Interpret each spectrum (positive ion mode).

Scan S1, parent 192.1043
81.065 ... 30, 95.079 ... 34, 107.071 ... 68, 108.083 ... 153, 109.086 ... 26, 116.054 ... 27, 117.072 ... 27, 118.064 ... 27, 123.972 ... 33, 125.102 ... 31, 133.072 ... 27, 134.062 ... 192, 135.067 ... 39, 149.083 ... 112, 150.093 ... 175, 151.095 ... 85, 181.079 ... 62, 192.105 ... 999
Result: Losses from the precursor: C2H2O to 150.093, C2H5NO2 to 117.072. It comes off at 2.5 min.

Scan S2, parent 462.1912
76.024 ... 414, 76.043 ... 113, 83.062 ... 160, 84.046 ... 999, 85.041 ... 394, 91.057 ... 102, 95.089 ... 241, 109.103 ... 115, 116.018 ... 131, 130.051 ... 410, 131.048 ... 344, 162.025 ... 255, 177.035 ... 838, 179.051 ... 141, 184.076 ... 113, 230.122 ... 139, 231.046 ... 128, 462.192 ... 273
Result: Ion C19H32N3O8S+, likely [M+H]+ of C19H31N3O8S; structure open. Confidence 0.83. It comes off at 2.6 min.
Possible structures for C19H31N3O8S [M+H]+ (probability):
- CCCCCC1OC(=O)CC1SCC(NC(=O)CCC(N)C(=O)O)C(=O)NCC(=O)O (in silico) 0.08
- CCCCC=CC(CC(=O)O)SCC(NC(=O)CCC(N)C(=O)O)C(=O)NCC(=O)O (in silico) 0.03
- not listed 0.89
Peak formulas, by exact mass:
- 462.192: C19H32N3O8S+ precursor
- 230.122: C11H20NO2S+
- 130.051: C5H8NO3+
- 116.018: C4H6NOS+
- 91.057: C4H11S+
- 85.041: C3H5N2O+
- 84.046: C4H6NO+

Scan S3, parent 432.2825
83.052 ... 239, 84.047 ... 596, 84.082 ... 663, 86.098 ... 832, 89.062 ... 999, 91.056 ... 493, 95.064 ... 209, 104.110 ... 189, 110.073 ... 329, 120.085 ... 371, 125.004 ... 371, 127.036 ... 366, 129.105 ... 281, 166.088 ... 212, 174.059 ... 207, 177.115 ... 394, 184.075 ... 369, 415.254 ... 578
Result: Losses from the precursor: NH3 to 415.254. Fragments with one fitting formula: 84.082 C5H10N+. It comes off at 2.4 min.

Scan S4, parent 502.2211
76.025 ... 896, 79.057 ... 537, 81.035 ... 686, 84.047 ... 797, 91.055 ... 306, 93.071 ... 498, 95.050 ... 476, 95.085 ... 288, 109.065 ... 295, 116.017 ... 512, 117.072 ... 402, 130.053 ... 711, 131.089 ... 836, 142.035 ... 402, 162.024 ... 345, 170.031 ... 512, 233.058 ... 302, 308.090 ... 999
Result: Ion C22H36N3O8S+, likely [M+H]+ of C22H35N3O8S; structure open. Class: Carboxylic acids and derivatives. Confidence 0.79. It comes off at 2.6 min.
Possible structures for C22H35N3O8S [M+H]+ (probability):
- CCCCCC=CC=CC(CC(=O)O)SCC(NC(=O)CCC(N)C(=O)O)C(=O)NCC(=O)O (in silico) 0.11
- not listed 0.89
Peak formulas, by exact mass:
- 170.031: C3H8NO7+
- 142.035: C2H8NO6+
- 131.089: C7H15S+
- 117.072: C6H13S+
- 116.017: C4H6NOS+
- 109.065: C7H9O+
- 95.085: C7H11+
- 95.050: C6H7O+
- 93.071: C7H9+
- 91.055: C7H7+

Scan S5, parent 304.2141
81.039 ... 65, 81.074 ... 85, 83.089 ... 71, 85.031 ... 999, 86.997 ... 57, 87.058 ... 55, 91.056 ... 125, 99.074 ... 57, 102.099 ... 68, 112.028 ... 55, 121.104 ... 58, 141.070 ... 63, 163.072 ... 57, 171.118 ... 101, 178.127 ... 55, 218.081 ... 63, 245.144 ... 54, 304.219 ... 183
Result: The ion is C15H30NO5+. This scan alone may not settle the call. Some main peaks are unassigned, so the spectrum may be mixed. It comes off at 2.6 min.

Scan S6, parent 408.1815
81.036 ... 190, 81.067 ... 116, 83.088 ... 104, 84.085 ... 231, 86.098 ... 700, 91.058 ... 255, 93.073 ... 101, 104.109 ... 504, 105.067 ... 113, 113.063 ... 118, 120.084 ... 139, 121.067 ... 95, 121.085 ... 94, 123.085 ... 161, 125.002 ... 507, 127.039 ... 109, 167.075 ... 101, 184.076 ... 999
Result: Fragments with one fitting formula: 121.085 C5H13O3+, 104.109 C5H14NO+. It comes off at 2.5 min.

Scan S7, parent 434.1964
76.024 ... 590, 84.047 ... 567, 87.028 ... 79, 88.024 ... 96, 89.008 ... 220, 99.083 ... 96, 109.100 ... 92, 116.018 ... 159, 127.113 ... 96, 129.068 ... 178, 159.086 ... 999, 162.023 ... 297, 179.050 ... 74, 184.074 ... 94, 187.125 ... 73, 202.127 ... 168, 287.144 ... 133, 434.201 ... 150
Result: Ion C18H32N3O7S+, likely [M+H]+ of C18H31N3O7S; structure open. It comes off at 2.6 min.

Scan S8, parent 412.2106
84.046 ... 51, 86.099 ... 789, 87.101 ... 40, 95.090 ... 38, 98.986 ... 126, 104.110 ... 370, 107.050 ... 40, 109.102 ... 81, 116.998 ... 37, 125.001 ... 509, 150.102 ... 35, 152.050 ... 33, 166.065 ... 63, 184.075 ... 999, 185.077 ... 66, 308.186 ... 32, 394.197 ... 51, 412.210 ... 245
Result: A weak lead: LPC 9:1;O, C17H34NO8P, [M+H]+. Confidence 0.50. It comes off at 2.5 min.
Peak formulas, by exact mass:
- 412.210: C17H35NO8P+ precursor
- 394.197: C17H33NO7P+ (loss of H2O)
- 166.065: C12H8N+
- 125.001: C2H6O4P+
- 109.102: C8H13+
- 107.050: C7H7O+
- 84.046: C4H6NO+

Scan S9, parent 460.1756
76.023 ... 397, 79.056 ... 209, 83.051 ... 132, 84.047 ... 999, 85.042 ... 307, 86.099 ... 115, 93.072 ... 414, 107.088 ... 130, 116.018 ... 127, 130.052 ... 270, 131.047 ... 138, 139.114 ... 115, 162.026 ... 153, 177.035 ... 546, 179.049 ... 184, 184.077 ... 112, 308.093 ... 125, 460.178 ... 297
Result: Unknown. It comes off at 2.5 min.

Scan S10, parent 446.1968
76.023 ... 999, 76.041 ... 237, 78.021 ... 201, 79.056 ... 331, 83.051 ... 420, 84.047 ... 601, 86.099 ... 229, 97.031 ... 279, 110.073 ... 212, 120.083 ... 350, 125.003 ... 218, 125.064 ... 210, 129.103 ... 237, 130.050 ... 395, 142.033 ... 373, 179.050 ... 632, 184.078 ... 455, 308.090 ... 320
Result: Ion C19H32N3O7S+, likely [M+H]+ of C19H31N3O7S; structure open. This scan alone may not settle the call. Confidence 0.72. It comes off at 2.5 min.
Possible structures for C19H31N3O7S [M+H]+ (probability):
- CCCCCC(=CCC=O)OC(=O)CNC(=O)C(CS)NC(=O)CCC(N)C(=O)O 0.05
- CCCCC=CC(CC=O)SCC(NC(=O)CCC(N)C(=O)O)C(=O)NCC(=O)O 0.05
- not listed 0.90
Peak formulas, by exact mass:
- 308.090: C10H18N3O6S+ (loss of C9H14O)
- 184.078: C9H14NOS+
- 142.033: C6H8NOS+
- 130.050: C5H8NO3+
- 129.103: C6H13N2O+
- 120.083: C5H14NS+
- 76.041: C2H6NO2+

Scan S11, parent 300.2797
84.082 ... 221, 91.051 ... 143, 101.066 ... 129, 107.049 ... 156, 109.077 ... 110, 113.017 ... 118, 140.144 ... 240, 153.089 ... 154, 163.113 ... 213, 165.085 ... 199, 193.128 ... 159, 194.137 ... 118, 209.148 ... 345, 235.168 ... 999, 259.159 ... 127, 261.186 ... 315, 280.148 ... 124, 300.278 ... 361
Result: Fragments with one fitting formula: 84.082 C5H10N+. It comes off at 2.6 min.

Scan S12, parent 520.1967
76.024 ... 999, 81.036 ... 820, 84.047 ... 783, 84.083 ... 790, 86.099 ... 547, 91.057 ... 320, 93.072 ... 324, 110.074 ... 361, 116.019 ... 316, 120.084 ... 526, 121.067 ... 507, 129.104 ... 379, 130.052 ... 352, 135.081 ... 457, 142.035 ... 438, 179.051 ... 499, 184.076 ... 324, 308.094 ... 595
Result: Fragments with one fitting formula: 129.104 C6H13N2O+, 93.072 C7H9+. It comes off at 2.4 min.

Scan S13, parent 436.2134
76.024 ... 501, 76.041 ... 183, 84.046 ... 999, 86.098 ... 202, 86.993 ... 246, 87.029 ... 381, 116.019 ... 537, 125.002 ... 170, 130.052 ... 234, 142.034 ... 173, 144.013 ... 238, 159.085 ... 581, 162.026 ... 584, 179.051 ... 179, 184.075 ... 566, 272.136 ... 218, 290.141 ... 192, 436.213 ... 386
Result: Fragments with one fitting formula: 86.098 C5H12N+, 76.041 C2H6NO2+. It comes off at 2.5 min.

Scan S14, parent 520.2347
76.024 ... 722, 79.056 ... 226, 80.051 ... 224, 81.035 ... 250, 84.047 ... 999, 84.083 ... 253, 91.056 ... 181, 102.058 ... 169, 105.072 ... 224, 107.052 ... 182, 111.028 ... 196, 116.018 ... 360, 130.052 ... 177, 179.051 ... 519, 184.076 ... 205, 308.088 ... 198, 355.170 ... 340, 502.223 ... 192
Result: Ion formula probably C22H38N3O9S+. This ion alone may not settle the call. Confidence 0.84. It comes off at 2.5 min.
Peak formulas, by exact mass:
- 502.223: C22H36N3O8S+ (loss of H2O)
- 308.088: C10H18N3O6S+
- 107.052: C4H11OS+
- 105.072: C5H13S+
- 91.056: C4H11S+
- 81.035: C5H5O+
- 80.051: C5H6N+

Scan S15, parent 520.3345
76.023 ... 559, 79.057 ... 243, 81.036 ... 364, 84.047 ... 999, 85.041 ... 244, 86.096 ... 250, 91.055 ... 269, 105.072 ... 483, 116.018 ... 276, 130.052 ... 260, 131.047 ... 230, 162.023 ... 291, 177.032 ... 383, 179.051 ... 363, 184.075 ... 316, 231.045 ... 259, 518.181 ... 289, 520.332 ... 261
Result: Fragments with one fitting formula: 86.096 C5H12N+, 85.041 C3H5N2O+. It comes off at 2.5 min.

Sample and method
Sample origin: Mus musculus
Instrument: maXis
Preparation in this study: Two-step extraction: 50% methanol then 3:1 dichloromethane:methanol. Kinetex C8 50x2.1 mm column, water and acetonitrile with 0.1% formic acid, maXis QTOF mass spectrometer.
Material: heart tissue
Health: uninfected control
Title: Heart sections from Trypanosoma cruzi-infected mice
